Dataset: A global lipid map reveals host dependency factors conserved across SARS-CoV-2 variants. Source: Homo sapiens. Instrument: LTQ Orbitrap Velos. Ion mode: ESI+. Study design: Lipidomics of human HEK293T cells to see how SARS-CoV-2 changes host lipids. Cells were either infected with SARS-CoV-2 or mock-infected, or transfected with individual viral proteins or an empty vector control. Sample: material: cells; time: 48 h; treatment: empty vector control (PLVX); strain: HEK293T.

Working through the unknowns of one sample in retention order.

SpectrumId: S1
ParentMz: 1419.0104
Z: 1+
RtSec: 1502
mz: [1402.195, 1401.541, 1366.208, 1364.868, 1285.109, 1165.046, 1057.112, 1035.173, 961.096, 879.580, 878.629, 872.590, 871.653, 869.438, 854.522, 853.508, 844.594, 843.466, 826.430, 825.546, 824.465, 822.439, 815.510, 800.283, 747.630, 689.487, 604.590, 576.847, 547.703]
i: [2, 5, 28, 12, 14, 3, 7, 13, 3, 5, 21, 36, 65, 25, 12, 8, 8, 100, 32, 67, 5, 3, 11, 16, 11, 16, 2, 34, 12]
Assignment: Tentative composition C77H146NO17P2+. A better scan would help confirm this. Much of the strong signal is not assigned to this ion.

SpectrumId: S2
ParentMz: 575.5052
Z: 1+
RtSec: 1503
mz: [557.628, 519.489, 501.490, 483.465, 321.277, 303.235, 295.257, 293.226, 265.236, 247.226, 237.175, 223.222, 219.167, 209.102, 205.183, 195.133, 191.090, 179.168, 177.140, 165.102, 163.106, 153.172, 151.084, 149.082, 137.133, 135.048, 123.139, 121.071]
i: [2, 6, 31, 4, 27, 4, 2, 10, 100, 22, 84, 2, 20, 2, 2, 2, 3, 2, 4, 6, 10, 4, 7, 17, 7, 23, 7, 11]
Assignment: Tentative composition C37H67O4+. A better scan would help confirm this. Much of the strong signal is not assigned to this ion.

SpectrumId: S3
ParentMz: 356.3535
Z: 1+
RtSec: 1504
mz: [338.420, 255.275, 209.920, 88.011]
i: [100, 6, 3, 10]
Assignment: Ion formula C22H46NO2+; adduct and structure open. Much of the strong signal is not assigned to this ion.

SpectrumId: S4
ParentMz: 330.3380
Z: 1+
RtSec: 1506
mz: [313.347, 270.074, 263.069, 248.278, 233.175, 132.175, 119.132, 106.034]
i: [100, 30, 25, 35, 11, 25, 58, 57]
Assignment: Tentative composition C20H44NO2+. Much of the strong signal is not assigned to this ion.

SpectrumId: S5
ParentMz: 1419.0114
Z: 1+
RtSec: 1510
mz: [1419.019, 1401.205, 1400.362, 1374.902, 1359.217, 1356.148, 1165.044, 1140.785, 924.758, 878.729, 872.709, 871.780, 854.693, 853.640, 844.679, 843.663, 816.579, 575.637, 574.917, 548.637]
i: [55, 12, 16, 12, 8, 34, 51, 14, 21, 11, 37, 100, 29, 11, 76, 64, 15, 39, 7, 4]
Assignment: Tentative composition C77H146NO17P2+. A better scan would help confirm this. Much of the strong signal is not assigned to this ion.

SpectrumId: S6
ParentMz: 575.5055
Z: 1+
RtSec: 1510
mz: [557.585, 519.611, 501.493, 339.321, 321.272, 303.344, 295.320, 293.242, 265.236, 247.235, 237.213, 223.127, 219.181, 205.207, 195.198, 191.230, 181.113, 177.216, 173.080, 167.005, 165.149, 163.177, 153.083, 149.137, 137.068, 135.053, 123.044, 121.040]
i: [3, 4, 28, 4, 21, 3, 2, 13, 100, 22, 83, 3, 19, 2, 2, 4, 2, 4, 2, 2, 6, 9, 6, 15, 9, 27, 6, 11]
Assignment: Tentative composition C37H67O4+. A better scan would help confirm this. Much of the strong signal is not assigned to this ion.

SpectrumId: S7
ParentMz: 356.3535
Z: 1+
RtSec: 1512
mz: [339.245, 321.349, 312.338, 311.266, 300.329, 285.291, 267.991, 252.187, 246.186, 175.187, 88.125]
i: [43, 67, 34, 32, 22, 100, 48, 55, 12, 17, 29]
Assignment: Ion formula C22H46NO2+; adduct and structure open. Much of the strong signal is not assigned to this ion.

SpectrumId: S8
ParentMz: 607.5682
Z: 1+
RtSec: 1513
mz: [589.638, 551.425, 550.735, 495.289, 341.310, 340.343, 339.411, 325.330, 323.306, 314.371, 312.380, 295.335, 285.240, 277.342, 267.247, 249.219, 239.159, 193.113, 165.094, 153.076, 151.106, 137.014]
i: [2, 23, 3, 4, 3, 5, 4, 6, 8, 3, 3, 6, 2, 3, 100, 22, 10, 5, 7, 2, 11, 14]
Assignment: Ion formula C39H75O4+; adduct and structure open. A better scan would help confirm this. Much of the strong signal is not assigned to this ion.

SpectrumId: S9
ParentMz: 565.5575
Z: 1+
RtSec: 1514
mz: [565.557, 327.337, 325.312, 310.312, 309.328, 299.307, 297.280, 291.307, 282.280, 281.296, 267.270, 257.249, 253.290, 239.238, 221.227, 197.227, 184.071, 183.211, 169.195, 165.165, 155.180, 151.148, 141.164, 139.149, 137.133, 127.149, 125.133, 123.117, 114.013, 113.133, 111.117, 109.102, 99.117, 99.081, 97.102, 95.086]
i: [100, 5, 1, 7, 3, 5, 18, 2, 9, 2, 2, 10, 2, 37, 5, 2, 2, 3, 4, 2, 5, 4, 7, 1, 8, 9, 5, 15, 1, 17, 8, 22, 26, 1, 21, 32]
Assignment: Tentative composition C37H73O3+. This ion alone may not settle the call. Estimated probability 0.56.
Fragment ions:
  95.086: C7H11+
  97.102: C7H13+
  99.117: C7H15+
  109.102: C8H13+
  111.117: C8H15+
  113.133: C8H17+
  123.117: C9H15+
  125.133: C9H17+
  127.149: C9H19+
  137.133: C10H17+
  141.164: C10H21+
  151.148: C11H19+
  155.180: C11H23+
  165.165: C12H21+
  169.195: C12H25+
  183.211: C13H27+
  197.227: C14H29+
  221.227: C16H29+
  239.238: C16H31O+
  253.290: C18H37+
  257.249: C16H33O2+
  267.270: C18H35O+
  291.307: C21H39+
  297.280: C19H37O2+
  565.557: precursor

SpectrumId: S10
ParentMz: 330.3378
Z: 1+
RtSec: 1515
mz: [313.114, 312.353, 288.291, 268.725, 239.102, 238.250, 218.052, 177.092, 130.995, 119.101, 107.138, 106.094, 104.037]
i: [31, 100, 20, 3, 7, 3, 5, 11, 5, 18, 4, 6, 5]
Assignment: Ion formula C20H44NO2+; adduct and structure open. Much of the strong signal is not assigned to this ion.

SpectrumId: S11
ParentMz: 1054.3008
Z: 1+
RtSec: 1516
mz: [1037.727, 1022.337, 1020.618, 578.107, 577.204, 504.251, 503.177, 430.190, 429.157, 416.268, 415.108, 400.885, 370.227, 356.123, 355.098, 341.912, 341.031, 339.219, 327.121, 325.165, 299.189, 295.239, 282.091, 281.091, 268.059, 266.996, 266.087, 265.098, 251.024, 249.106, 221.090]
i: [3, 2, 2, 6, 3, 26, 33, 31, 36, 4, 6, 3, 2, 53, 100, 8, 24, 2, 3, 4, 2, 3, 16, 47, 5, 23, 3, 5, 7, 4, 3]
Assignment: Likely siloxane background ion. A better scan would help confirm this. Estimated probability 0.93.

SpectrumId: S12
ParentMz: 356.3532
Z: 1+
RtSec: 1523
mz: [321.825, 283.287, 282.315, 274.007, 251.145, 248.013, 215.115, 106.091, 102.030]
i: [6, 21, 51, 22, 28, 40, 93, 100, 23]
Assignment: Tentative composition C22H46NO2+. Much of the strong signal is not assigned to this ion.

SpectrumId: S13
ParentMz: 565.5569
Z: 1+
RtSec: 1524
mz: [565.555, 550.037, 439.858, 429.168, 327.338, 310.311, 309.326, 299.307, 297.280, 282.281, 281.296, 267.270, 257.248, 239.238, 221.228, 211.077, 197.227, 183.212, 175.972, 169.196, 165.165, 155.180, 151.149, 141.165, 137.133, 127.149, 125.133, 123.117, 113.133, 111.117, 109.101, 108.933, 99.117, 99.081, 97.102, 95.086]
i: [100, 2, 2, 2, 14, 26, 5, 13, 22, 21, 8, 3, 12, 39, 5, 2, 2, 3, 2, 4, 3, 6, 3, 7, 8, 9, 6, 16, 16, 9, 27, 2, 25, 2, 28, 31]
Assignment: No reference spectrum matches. Tentative formulas, best first: C37H73O3+ 0.38. By mass alone: 169.196 C12H25+, 165.165 C12H21+, 155.180 C11H23+, 151.149 C11H19+, 141.165 C10H21+, 137.133 C10H17+, 127.149 C9H19+, 125.133 C9H17+, 123.117 C9H15+, 113.133 C8H17+, 111.117 C8H15+, 109.101 C8H13+, 99.117 C7H15+, 97.102 C7H13+, 95.086 C7H11+.

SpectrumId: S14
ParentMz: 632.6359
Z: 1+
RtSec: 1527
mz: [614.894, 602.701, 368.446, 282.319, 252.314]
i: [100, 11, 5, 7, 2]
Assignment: Likely inorganic or metal-containing ion. Estimated probability 0.80.

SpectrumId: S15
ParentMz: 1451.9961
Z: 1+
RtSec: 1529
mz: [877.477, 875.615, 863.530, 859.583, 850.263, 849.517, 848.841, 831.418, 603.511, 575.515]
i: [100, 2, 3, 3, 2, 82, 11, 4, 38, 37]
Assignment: Tentative composition C79H146NaO17P2+. A better scan would help confirm this. Much of the strong signal is not assigned to this ion.

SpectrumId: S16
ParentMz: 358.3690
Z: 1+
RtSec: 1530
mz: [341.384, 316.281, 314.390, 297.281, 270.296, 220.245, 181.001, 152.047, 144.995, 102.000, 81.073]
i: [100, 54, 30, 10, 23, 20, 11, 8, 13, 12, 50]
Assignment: Tentative composition C22H48NO2+.
